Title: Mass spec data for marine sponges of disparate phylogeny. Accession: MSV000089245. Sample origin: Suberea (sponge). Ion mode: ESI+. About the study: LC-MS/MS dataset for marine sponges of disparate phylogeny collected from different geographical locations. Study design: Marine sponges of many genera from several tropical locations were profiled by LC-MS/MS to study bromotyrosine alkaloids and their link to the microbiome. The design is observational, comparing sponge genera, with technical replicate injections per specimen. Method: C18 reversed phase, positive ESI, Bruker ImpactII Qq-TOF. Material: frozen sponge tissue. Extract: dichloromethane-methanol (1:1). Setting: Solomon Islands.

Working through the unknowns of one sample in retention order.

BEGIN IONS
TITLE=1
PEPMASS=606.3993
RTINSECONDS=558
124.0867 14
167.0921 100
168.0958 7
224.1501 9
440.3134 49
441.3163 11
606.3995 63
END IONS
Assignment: Low-mass fragments fit 124.0867 C6H10N3+. No confident formula. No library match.

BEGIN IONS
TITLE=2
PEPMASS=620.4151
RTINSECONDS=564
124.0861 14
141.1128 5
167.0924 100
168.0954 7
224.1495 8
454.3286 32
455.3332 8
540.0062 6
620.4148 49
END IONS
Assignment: Low-mass fragments fit 124.0861 C6H10N3+. No confident formula. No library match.

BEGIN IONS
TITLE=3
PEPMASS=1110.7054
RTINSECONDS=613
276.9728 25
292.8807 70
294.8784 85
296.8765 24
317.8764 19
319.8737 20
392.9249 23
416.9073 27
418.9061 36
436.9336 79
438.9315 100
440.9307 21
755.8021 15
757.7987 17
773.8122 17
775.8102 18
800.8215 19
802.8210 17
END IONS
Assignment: No confident formula. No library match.

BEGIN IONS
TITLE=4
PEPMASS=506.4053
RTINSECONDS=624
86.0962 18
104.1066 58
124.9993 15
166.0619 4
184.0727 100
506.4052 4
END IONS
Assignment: Low-mass fragments fit 104.1066 C5H14NO+, 86.0962 C5H12N+. Possible markers: 104.1066 (choline). No confident formula. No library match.

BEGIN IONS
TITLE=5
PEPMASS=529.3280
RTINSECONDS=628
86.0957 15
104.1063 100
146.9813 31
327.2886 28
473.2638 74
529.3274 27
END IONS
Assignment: Neutral losses: C4H8 to 473.2638. Low-mass fragments fit 104.1063 C5H14NO+, 86.0957 C5H12N+. Possible markers: 104.1063 (choline). No confident formula. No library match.

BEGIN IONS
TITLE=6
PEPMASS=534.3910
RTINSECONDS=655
86.0962 13 C5H12N+
104.1065 30 C5H14NO+
124.9993 19 C2H6O4P+
166.0609 5
184.0725 100 C5H15NO4P+
185.0757 6
532.3371 4
534.3917 59 C28H57NO6P+ (precursor)
END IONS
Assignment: Ion C28H57NO6P+, likely [M+H]+ of C28H56NO6P; structure open.

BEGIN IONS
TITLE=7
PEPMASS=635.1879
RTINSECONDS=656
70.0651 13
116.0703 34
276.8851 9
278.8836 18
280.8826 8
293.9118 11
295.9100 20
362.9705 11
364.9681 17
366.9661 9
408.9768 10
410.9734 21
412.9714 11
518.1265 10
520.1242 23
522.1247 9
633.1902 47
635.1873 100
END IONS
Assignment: Low-mass fragments fit 116.0703 C5H10NO2+, 70.0651 C4H8N+. Possible markers: 70.0651 (proline immonium). No confident formula. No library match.

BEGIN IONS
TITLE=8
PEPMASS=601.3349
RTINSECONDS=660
98.9837 9 H4O4P+
155.0098 11 C3H8O5P+
341.3046 100 C21H41O3+
342.3086 21
565.3136 4 C27H50O10P+
583.3240 13 C27H52O11P+
584.3287 5
END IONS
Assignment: Probably LPI 18:0, C27H53O12P, as [M+H]+.

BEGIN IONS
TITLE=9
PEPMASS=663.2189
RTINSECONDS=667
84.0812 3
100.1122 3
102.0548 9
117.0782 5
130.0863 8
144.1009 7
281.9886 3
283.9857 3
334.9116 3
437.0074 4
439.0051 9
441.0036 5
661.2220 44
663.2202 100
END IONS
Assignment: Low-mass fragments fit 130.0863 C6H12NO2+, 102.0548 C4H8NO2+, 100.1122 C6H14N+, 84.0812 C5H10N+. No confident formula. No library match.

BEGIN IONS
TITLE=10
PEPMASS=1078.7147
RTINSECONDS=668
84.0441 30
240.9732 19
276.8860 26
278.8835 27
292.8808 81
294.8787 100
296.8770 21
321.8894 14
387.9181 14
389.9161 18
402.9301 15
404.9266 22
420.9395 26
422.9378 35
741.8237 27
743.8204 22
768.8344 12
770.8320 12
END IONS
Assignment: Low-mass fragments fit 84.0441 C4H6NO+. Possible markers: 84.0441 (glutamate or glutamine fragment). No confident formula. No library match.

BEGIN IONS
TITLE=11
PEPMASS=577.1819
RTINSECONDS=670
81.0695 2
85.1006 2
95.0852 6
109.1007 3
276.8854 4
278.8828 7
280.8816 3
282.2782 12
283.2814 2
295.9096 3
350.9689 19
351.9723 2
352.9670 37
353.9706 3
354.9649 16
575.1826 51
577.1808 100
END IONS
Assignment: Low-mass fragments fit 109.1007 C8H13+, 95.0852 C7H11+. No confident formula. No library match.

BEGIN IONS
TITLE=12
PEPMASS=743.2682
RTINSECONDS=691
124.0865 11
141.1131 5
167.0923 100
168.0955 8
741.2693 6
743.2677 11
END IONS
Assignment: Low-mass fragments fit 141.1131 C6H13N4+, 124.0865 C6H10N3+. No confident formula. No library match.

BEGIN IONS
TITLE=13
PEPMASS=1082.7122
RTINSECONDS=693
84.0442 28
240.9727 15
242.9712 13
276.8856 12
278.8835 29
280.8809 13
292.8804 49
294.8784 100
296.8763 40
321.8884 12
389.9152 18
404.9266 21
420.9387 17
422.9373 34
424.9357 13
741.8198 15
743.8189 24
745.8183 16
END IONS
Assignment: Best ion formula, uncertain: C62H100NO14+. Another ion of the same compound would help confirm this. Much of the strong signal is not assigned to this ion.

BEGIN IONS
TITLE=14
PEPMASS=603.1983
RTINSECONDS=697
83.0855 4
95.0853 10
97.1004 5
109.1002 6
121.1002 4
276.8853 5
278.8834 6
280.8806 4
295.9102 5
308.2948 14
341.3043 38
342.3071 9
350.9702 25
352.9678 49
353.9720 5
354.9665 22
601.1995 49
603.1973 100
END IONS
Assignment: Low-mass fragments fit 95.0853 C7H11+, 83.0855 C6H11+. No confident formula. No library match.

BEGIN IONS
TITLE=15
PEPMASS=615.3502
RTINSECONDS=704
95.0855 4 C7H11+
98.9840 15 H4O4P+
155.0099 12 C3H8O5P+
173.0204 5 C3H10O6P+
355.3203 100 C22H43O3+
356.3238 24
579.3293 5 C28H52O10P+
597.3394 14 C28H54O11P+
END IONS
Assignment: Ion C28H56O12P+, likely [M+H]+ of C28H55O12P; structure open. Likely class: Glycerophospholipids.
